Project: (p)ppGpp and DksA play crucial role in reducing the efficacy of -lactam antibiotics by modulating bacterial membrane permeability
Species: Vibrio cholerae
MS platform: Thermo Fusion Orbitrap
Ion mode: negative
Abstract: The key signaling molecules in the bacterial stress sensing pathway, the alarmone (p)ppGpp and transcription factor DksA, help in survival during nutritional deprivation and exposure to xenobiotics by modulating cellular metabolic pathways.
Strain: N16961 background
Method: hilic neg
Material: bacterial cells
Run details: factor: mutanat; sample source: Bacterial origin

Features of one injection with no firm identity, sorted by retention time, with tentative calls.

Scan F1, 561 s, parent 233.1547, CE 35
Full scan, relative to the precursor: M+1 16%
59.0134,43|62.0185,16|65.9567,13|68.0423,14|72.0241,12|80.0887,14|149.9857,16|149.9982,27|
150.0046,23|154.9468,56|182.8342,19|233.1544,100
Ion formula probably C15H21O2-. This scan alone may not settle the call. Much of the strong signal is not assigned to this ion.

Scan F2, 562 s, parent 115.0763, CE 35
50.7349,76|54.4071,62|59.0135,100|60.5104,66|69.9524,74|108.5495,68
Ion formula probably C6H11O2-. Much of the strong signal is not assigned to this ion. The spectrum may be mixed.

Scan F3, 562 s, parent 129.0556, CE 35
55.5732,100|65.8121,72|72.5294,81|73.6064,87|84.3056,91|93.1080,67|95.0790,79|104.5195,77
Ion formula probably C6H9O3-. This scan alone may not settle the call. Much of the strong signal is not assigned to this ion.
